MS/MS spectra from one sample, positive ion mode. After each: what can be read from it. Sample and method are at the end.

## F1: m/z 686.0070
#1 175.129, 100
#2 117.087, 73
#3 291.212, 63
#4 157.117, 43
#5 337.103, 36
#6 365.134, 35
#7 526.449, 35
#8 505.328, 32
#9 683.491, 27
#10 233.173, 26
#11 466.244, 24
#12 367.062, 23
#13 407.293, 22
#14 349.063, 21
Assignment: No confident formula. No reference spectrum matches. Retention time: 538 s.

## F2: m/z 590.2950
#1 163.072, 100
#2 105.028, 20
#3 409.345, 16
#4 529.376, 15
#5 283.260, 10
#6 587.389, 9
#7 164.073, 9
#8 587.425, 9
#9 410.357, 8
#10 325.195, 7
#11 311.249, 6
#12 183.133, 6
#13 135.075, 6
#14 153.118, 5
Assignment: Ion formula probably C31H44NO10+. A better scan would help confirm this. Retention time: 474 s.

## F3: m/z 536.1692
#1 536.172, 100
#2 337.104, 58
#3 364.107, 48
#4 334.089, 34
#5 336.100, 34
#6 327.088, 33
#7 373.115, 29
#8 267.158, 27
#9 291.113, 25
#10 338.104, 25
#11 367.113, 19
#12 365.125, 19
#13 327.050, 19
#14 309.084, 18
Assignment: Ranked ion formulas (unconfirmed): C27H31NNaO7S+ (100% of fragment height). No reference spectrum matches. Retention time: 212 s.

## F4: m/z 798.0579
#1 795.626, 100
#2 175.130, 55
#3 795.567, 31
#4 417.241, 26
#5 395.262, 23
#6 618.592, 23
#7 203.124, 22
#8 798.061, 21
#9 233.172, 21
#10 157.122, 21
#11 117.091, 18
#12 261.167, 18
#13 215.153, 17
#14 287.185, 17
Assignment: By mass alone: 157.122 C9H17O2+, 117.091 C6H13O2+. No confident formula. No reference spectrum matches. Retention time: 605 s.

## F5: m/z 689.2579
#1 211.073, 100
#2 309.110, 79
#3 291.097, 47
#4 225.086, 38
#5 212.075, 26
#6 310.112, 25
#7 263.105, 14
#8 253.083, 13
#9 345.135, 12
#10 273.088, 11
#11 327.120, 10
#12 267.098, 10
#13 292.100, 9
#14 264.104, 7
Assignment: Ion formula probably C38H41O12+. Another ion of the same compound would help confirm this. Much of the strong signal is not assigned to this ion. Retention time: 210 s.

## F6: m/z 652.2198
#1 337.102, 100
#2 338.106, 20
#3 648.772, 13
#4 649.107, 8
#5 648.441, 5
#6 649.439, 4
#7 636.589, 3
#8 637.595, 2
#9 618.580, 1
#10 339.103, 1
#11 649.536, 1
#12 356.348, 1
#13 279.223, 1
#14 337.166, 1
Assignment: Ranked ion formulas (unconfirmed): C30H38NO15+ (47% of fragment height). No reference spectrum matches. Retention time: 698 s.

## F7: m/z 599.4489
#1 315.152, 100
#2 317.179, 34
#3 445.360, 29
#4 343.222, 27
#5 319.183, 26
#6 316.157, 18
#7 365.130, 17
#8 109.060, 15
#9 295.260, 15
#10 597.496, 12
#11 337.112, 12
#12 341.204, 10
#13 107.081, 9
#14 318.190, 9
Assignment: By mass alone: 107.081 C3H11N2O2+. No confident formula. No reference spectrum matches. Retention time: 677 s.

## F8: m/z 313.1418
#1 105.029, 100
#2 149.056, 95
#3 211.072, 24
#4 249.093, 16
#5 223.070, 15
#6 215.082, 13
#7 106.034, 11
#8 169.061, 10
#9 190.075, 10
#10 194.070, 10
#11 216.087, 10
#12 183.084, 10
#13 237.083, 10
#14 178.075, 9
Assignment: Ion formula probably C19H21O4+. A better scan would help confirm this. Much of the strong signal is not assigned to this ion. Retention time: 224 s.

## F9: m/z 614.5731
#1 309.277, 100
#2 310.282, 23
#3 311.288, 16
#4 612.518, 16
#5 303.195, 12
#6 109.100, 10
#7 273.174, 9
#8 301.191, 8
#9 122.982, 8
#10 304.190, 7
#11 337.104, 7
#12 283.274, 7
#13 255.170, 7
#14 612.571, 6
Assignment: Ion formula probably C37H76NO5+. A better scan would help confirm this. Confidence 0.74. Retention time: 780 s.
Fragment ions: 109.100 = C8H13+; 309.277 = C20H37O2+

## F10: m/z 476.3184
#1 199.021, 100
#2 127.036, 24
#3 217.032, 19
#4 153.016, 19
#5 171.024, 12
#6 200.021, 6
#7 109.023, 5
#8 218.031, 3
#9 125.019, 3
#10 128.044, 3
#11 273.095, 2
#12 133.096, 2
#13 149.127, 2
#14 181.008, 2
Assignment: Ion formula probably C24H46NO8+. Another ion of the same compound would help confirm this. Much of the strong signal is not assigned to this ion. Retention time: 513 s.

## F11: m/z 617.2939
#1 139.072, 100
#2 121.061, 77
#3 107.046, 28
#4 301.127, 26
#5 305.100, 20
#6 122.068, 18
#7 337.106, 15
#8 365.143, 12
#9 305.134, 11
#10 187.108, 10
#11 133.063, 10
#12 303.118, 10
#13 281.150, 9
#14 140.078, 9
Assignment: Ion formula probably C33H45O11+. A better scan would help confirm this. Much of the strong signal is not assigned to this ion. Retention time: 272 s.

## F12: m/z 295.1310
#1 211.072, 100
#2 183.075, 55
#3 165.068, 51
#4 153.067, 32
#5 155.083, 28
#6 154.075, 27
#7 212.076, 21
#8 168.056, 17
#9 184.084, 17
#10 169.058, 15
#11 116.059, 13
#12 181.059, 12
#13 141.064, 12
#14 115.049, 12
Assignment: By mass alone: 115.049 C4H7N2O2+. No confident formula. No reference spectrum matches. Retention time: 332 s.

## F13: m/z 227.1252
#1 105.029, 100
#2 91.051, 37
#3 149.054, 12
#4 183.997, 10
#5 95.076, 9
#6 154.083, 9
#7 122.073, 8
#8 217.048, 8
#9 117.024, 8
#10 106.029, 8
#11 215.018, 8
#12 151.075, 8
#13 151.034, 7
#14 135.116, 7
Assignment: Ion formula probably C10H20NaO4+. Another ion of the same compound would help confirm this. Much of the strong signal is not assigned to this ion. Retention time: 270 s.

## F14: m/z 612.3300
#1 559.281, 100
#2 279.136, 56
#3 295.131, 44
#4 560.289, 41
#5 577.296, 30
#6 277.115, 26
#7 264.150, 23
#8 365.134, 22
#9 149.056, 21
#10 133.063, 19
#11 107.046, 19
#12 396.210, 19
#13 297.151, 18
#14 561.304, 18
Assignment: Ion formula probably C38H46NO6+. Another ion of the same compound would help confirm this. Confidence 0.52. Retention time: 396 s.
Fragment ions: 264.150 = C19H20O+•; 279.136 = C19H19O2+; 295.131 = C19H19O3+; 297.151 = C22H19N+•; 559.281 = C38H39O4+ (loss of 2 H2O + NH3); 560.289 = C38H40O4+•; 561.304 = C34H43NO6+•; 577.296 = C38H41O5+ (loss of H2O + NH3)

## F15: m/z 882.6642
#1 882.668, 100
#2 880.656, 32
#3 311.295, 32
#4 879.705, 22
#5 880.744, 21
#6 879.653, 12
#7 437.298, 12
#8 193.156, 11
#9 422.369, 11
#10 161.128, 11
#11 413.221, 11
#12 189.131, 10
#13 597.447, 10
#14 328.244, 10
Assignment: By mass alone: 161.128 C7H17N2O2+. No confident formula. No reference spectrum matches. Retention time: 721 s.

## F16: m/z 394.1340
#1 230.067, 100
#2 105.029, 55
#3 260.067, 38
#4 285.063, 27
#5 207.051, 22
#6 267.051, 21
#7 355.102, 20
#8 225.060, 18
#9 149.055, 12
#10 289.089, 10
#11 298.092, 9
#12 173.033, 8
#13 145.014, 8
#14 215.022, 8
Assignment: No confident formula. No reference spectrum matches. Retention time: 242 s.

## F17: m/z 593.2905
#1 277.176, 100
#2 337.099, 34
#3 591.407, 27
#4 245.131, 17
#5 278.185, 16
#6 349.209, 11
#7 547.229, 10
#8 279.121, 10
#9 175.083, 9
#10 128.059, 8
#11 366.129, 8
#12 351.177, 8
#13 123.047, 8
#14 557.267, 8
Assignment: No confident formula. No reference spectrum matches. Retention time: 344 s.

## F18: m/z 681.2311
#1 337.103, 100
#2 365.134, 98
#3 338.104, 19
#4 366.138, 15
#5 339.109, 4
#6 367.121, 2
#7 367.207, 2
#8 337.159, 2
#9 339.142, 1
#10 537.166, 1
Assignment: Ranked ion formulas (unconfirmed): C25H42N2NaO18+ (100% of fragment height). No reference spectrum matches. Retention time: 212 s.

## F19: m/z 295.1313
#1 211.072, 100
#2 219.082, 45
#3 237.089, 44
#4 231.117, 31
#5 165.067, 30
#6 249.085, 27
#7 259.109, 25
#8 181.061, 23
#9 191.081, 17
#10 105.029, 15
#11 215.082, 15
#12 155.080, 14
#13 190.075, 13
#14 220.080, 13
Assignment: Neutral losses: CH2O2 + H2O to 231.117. No confident formula. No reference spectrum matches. Retention time: 273 s.

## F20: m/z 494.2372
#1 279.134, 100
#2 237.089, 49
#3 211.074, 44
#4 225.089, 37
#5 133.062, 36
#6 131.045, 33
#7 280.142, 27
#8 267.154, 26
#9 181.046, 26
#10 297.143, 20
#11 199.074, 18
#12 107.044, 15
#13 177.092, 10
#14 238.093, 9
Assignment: Composition C25H36NO9+; not identified further. A better scan would help confirm this. Much of the strong signal is not assigned to this ion. Retention time: 218 s.

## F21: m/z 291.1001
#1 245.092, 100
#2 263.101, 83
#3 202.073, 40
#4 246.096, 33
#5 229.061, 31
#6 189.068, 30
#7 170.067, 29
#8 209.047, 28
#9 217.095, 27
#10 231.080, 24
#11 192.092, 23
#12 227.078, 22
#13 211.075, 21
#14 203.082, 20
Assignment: Neutral losses: C2H4O2 to 231.080. No confident formula. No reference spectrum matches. Retention time: 235 s.

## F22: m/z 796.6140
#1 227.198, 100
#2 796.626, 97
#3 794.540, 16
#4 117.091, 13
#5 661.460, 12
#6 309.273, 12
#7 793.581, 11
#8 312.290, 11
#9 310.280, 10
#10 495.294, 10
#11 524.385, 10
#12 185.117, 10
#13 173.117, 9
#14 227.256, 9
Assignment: Composition C42H86NO12+; not identified further. A better scan would help confirm this. Retention time: 627 s.

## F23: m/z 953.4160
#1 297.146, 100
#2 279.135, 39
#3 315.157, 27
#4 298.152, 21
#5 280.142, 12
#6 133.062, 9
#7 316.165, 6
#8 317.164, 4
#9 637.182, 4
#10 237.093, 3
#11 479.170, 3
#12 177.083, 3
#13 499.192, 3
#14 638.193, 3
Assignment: C50H65O18+; most likely C25H32O9 as [2M+H]+. No structure assigned. Another ion of the same compound would help confirm this. Confidence 0.74. Retention time: 220 s.
Fragment ions: 297.146 = C19H21O3+; 315.157 = C19H23O4+

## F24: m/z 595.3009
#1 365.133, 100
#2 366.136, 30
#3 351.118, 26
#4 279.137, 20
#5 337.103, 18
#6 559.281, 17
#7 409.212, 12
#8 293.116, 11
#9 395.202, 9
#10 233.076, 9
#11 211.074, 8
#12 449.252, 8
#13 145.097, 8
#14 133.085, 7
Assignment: Ion formula probably C38H43O6+. A better scan would help confirm this. Much of the strong signal is not assigned to this ion. Retention time: 399 s.

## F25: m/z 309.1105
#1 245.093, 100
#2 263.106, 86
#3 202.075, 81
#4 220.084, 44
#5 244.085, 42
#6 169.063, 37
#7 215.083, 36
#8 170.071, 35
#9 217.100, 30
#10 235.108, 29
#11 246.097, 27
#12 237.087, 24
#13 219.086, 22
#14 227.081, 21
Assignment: Ion formula probably C19H17O4+. Much of the strong signal is not assigned to this ion. Retention time: 235 s.

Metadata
Species: Homo sapiens
MS platform: maXis
Study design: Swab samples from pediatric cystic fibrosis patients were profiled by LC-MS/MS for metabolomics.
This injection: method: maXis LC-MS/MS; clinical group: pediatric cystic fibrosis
Project: Pediatric CF samples
